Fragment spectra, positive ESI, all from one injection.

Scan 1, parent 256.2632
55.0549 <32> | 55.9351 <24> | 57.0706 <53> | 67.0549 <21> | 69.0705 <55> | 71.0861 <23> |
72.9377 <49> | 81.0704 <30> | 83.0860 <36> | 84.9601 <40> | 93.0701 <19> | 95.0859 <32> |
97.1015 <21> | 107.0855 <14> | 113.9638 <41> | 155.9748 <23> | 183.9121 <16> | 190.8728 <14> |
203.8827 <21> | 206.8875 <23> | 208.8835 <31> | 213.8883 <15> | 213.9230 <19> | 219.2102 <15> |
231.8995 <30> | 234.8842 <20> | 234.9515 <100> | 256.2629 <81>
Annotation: Best ion formula, uncertain: C16H34NO+. Much of the strong signal is not assigned to this ion. RT 0.2 min.

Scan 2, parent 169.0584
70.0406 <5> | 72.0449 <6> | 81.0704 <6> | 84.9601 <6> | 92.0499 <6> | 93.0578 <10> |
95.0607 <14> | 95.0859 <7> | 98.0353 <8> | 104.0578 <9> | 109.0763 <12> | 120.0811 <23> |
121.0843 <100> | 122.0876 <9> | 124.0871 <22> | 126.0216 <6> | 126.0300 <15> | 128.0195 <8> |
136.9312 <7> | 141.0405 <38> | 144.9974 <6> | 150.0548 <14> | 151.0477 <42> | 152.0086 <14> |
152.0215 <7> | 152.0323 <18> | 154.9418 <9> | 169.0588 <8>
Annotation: Ion formula C5H10N2NaO3+; adduct and structure open. This ion alone may not settle the call. RT 0.3 min.

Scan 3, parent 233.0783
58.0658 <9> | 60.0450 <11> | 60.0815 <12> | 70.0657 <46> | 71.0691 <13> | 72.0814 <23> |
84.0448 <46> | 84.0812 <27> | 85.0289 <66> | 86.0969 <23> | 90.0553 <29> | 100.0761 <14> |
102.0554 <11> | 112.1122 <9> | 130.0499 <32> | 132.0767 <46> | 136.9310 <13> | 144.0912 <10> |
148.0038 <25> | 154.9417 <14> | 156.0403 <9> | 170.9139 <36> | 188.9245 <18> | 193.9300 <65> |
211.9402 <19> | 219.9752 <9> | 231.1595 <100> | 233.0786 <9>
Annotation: Fragments with one fitting formula: 130.0499 C5H8NO3+, 102.0554 C4H8NO2+, 100.0761 C5H10NO+, 90.0553 C3H8NO2+, 86.0969 C5H12N+, 85.0289 C4H5O2+, 84.0812 C5H10N+, 84.0448 C4H6NO+, 72.0814 C4H10N+, 70.0657 C4H8N+, 60.0815 C3H10N+, 60.0450 C2H6NO+, 58.0658 C3H8N+. RT 0.4 min.

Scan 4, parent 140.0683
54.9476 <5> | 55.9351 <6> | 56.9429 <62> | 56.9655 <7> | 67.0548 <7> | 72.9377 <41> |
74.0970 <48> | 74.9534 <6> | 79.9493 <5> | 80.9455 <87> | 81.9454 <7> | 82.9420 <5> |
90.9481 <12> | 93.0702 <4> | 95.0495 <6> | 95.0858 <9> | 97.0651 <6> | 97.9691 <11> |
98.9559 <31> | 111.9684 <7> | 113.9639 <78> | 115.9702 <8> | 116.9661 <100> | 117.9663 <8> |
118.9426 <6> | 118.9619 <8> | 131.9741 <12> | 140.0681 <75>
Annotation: Reads as inorganic or metal-containing ion. (p = 0.80). RT 1.1 min.

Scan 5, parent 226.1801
55.0550 <48> "C4H7+" | 56.9655 <60> | 57.0342 <15> "C3H5O+" | 57.0706 <26> "C4H9+" | 67.0549 <46> "C5H7+" | 69.0705 <42> "C5H9+" |
71.0861 <20> "C5H11+" | 79.0548 <21> "C6H7+" | 81.0704 <66> "C6H9+" | 83.0860 <41> "C6H11+" | 91.0546 <12> "C7H7+" | 93.0702 <28> "C7H9+" |
95.0859 <44> "C7H11+" | 97.0651 <13> "C6H9O+" | 97.1015 <25> "C7H13+" | 107.0858 <26> "C8H11+" | 109.1014 <25> "C8H13+" | 121.1013 <21> "C9H13+" |
149.0962 <12> "C10H13O+" | 163.1480 <23> "C12H19+" | 167.0907 <19> | 176.0957 <62> | 180.1746 <45> "C12H22N+" | 185.1010 <68> |
194.1063 <44> | 208.1693 <15> "C13H22NO+" | 209.1534 <17> "C13H21O2+" | 226.1799 <100> "precursor"
Annotation: Ion formula C13H24NO2+; adduct and structure open. (p = 1.00). RT 2.5 min.

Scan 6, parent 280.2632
55.0550 <25> "C4H7+" | 56.0502 <15> "C3H6N+" | 57.0706 <11> "C4H9+" | 58.9957 <25> | 67.0548 <37> "C5H7+" | 69.0705 <21> "C5H9+" |
79.0548 <18> "C6H7+" | 81.0704 <41> "C6H9+" | 82.0656 <9> "C5H8N+" | 83.0860 <11> "C6H11+" | 86.9903 <8> | 91.0546 <13> "C7H7+" |
93.0703 <19> "C7H9+" | 95.0859 <32> "C7H11+" | 105.0338 <17> | 105.0701 <8> "C8H9+" | 107.0857 <12> "C8H11+" | 109.1014 <14> "C8H13+" |
119.0856 <8> "C9H11+" | 121.1012 <8> "C9H13+" | 135.1169 <7> "C10H15+" | 177.0116 <21> | 193.9727 <14> | 219.0567 <7> |
234.9991 <66> | 236.0025 <9> | 250.2531 <7> "C17H32N+" | 280.2630 <100> "precursor"
Annotation: Ion formula C18H34NO+; adduct and structure open. (p = 0.99). RT 2.7 min.

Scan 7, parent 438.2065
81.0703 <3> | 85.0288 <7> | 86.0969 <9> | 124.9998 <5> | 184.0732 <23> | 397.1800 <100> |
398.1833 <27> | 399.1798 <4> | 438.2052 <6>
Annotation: Fragments with one fitting formula: 86.0969 C5H12N+, 85.0288 C4H5O2+. RT 2.8 min.

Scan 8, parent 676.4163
60.0815 <7> "C3H10N+" | 71.0736 <4> | 86.0969 <34> "C5H12N+" | 98.9845 <4> | 124.9999 <22> "C2H6O4P+" | 184.0733 <100> "C5H15NO4P+" |
185.0768 <5>
Annotation: A weak lead: PC 26:3;O2, C34H62NO10P, [M+H]+. (p = 0.67). RT 3.0 min.

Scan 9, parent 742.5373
55.0550 <7> "C4H7+" | 57.0706 <16> "C4H9+" | 60.0815 <6> "C3H10N+" | 67.0549 <19> "C5H7+" | 69.0705 <8> "C5H9+" | 71.0861 <11> "C5H11+" |
79.0548 <13> "C6H7+" | 81.0704 <21> "C6H9+" | 83.0860 <7> "C6H11+" | 85.1016 <5> "C6H13+" | 86.0969 <31> "C5H12N+" | 91.0546 <9> "C7H7+" |
93.0703 <15> "C7H9+" | 95.0859 <18> "C7H11+" | 98.9846 <4> | 105.0702 <6> "C8H9+" | 107.0858 <7> "C8H11+" | 109.1014 <6> "C8H13+" |
119.0857 <4> "C9H11+" | 121.1013 <4> "C9H13+" | 124.9999 <20> | 184.0733 <100> | 185.0771 <5> | 317.2472 <4> |
341.3046 <6> "C21H41O3+" | 601.5199 <34> "C37H70NaO4+" | 602.5236 <13> | 603.5341 <13> "C37H72NaO4+"
Annotation: Best ion formula, uncertain: C39H78NNaO8P+. This ion alone may not settle the call. (p = 0.83). RT 3.5 min.

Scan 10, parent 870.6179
71.0735 <4> | 86.0969 <33> "C5H12N+" | 98.9845 <4> | 104.1073 <3> | 124.9999 <22> "C2H6O4P+" | 184.0733 <100> "C5H15NO4P+" |
185.0768 <7>
Annotation: Probably PC 40:4;O2, C48H88NO10P, as [M+H]+. (p = 0.88). RT 3.5 min.

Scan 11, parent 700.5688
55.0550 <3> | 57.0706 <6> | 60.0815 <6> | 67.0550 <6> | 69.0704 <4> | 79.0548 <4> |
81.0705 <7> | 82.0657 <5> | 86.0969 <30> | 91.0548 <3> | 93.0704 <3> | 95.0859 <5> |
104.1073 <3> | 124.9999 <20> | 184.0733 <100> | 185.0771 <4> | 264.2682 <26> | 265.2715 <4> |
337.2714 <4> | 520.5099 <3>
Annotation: Fragments with one fitting formula: 95.0859 C7H11+, 86.0969 C5H12N+, 82.0657 C5H8N+, 81.0705 C6H9+, 67.0550 C5H7+, 60.0815 C3H10N+, 57.0706 C4H9+. RT 3.6 min.

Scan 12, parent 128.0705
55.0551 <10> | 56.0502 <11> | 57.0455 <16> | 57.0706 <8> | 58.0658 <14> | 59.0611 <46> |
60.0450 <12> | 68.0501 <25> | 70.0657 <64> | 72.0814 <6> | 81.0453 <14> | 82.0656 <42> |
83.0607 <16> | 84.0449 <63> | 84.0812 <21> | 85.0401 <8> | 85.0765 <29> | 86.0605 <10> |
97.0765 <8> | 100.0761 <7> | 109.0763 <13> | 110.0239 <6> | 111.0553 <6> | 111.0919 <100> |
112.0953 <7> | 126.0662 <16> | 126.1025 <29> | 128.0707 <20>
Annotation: Ion formula C6H10NO2+; adduct and structure open. RT 3.7 min.

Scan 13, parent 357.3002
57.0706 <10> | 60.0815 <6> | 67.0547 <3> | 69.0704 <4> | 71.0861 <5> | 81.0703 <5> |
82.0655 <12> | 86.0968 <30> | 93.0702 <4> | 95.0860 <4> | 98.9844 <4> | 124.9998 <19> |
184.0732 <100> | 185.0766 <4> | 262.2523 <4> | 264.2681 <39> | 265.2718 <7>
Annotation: Fragments with one fitting formula: 86.0968 C5H12N+, 82.0655 C5H8N+, 71.0861 C5H11+, 60.0815 C3H10N+, 57.0706 C4H9+. RT 3.8 min.

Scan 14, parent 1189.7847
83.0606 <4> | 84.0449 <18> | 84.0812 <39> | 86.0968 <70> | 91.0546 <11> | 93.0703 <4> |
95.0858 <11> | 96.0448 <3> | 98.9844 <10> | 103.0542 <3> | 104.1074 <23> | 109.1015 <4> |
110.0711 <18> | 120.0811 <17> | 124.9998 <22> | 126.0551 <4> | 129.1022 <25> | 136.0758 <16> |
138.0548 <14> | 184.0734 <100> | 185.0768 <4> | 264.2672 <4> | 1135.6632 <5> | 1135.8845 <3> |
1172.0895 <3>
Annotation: Fragments with one fitting formula: 120.0811 C8H10N+, 110.0711 C5H8N3+, 104.1074 C5H14NO+, 95.0858 C7H11+, 91.0546 C7H7+, 86.0968 C5H12N+, 84.0812 C5H10N+, 84.0449 C4H6NO+. RT 5.8 min.

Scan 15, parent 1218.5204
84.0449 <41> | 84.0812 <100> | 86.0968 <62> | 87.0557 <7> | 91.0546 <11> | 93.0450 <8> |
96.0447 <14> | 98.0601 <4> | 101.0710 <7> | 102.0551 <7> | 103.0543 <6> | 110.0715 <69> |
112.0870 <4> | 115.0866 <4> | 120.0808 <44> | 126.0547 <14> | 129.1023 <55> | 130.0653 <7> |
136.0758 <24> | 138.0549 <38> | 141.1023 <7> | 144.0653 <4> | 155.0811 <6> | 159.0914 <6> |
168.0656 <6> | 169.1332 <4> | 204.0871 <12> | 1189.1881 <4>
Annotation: Fragments with one fitting formula: 159.0914 C10H11N2+, 130.0653 C9H8N+, 120.0808 C8H10N+, 110.0715 C5H8N3+, 103.0543 C8H7+, 102.0551 C4H8NO2+, 101.0710 C4H9N2O+, 96.0447 C5H6NO+, 93.0450 C5H5N2+, 91.0546 C7H7+, 87.0557 C3H7N2O+, 86.0968 C5H12N+, 84.0812 C5H10N+, 84.0449 C4H6NO+. RT 6.0 min.

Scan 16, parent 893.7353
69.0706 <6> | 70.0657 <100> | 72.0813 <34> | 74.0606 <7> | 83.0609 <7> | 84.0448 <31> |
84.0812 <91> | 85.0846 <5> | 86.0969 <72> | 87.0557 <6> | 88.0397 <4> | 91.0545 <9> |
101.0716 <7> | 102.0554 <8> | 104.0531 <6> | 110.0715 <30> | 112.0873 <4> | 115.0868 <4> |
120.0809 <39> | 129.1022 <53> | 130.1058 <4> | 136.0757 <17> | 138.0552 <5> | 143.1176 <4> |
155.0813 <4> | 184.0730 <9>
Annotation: Fragments with one fitting formula: 120.0809 C8H10N+, 110.0715 C5H8N3+, 102.0554 C4H8NO2+, 101.0716 C4H9N2O+, 91.0545 C7H7+, 87.0557 C3H7N2O+, 86.0969 C5H12N+, 84.0812 C5H10N+, 84.0448 C4H6NO+, 83.0609 C4H7N2+, 74.0606 C3H8NO+, 72.0813 C4H10N+, 70.0657 C4H8N+, 69.0706 C5H9+. RT 6.0 min.

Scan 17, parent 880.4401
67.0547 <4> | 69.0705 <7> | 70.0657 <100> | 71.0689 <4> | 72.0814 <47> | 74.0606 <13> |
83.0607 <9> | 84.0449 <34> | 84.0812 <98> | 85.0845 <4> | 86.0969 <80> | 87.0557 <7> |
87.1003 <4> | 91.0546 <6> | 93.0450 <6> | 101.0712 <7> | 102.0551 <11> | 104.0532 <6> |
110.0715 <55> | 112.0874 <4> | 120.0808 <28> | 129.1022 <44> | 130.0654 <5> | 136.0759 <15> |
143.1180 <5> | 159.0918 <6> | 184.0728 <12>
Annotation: Fragments with one fitting formula: 159.0918 C10H11N2+, 130.0654 C9H8N+, 120.0808 C8H10N+, 110.0715 C5H8N3+, 102.0551 C4H8NO2+, 101.0712 C4H9N2O+, 93.0450 C5H5N2+, 91.0546 C7H7+, 87.0557 C3H7N2O+, 86.0969 C5H12N+, 84.0812 C5H10N+, 84.0449 C4H6NO+, 83.0607 C4H7N2+, 74.0606 C3H8NO+, 72.0814 C4H10N+, 70.0657 C4H8N+, 69.0705 C5H9+. RT 6.0 min.

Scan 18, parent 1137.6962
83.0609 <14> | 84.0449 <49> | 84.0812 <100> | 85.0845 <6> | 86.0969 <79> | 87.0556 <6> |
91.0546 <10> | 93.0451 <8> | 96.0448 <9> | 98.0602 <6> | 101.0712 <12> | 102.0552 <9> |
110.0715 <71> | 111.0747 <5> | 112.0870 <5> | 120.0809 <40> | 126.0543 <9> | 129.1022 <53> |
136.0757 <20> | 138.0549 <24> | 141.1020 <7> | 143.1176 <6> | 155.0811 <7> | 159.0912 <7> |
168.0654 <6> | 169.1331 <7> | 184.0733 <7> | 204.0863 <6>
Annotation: Fragments with one fitting formula: 120.0809 C8H10N+, 112.0870 C5H10N3+, 110.0715 C5H8N3+, 102.0552 C4H8NO2+, 101.0712 C4H9N2O+, 98.0602 C5H8NO+, 96.0448 C5H6NO+, 93.0451 C5H5N2+, 91.0546 C7H7+, 87.0556 C3H7N2O+, 86.0969 C5H12N+, 84.0812 C5H10N+, 84.0449 C4H6NO+, 83.0609 C4H7N2+. RT 6.0 min.

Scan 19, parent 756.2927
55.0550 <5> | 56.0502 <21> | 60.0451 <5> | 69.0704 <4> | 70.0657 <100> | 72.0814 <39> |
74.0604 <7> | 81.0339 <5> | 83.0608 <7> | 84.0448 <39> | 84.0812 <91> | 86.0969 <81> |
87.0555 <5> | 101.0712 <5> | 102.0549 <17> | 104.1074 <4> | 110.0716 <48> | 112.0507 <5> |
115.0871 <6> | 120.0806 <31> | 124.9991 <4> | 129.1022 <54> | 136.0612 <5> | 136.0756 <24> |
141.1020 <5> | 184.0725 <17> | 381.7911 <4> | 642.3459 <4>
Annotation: Fragments with one fitting formula: 120.0806 C8H10N+, 115.0871 C5H11N2O+, 110.0716 C5H8N3+, 102.0549 C4H8NO2+, 87.0555 C3H7N2O+, 86.0969 C5H12N+, 84.0812 C5H10N+, 84.0448 C4H6NO+, 83.0608 C4H7N2+, 74.0604 C3H8NO+, 72.0814 C4H10N+, 70.0657 C4H8N+, 56.0502 C3H6N+, 55.0550 C4H7+. Tentative formulas, best first: C32H46N5O16+, score 0.09. RT 6.1 min.

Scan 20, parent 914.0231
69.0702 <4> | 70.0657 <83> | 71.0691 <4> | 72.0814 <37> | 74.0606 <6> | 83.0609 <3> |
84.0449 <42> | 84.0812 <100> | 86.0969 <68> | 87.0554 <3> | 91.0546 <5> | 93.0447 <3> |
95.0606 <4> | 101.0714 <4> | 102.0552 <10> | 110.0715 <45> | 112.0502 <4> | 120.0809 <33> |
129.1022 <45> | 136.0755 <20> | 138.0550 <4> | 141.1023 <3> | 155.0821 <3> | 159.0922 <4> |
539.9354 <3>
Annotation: Fragments with one fitting formula: 120.0809 C8H10N+, 110.0715 C5H8N3+, 102.0552 C4H8NO2+, 86.0969 C5H12N+, 84.0812 C5H10N+, 84.0449 C4H6NO+, 74.0606 C3H8NO+, 72.0814 C4H10N+, 70.0657 C4H8N+. RT 6.1 min.

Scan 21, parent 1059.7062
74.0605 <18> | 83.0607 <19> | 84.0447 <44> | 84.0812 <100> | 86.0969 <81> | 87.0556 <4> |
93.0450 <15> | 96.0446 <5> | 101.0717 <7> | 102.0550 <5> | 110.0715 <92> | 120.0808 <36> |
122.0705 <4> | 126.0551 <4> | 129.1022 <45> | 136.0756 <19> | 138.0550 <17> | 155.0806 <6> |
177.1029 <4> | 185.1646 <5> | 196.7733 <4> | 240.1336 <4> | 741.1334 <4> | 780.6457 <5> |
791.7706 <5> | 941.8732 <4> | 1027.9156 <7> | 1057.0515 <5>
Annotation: Fragments with one fitting formula: 120.0808 C8H10N+, 110.0715 C5H8N3+, 101.0717 C4H9N2O+, 96.0446 C5H6NO+, 93.0450 C5H5N2+, 86.0969 C5H12N+, 84.0812 C5H10N+, 84.0447 C4H6NO+, 83.0607 C4H7N2+, 74.0605 C3H8NO+. RT 6.2 min.

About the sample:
Organism or sample type: Mus musculus
MS platform: Q Exactive
Material: heart slices
Latitude and longitude as deposited: 35.19 N, 97.44 W
Method: C8 column, positive mode, Q Exactive
Extract: methanol-water (1:1)
Study: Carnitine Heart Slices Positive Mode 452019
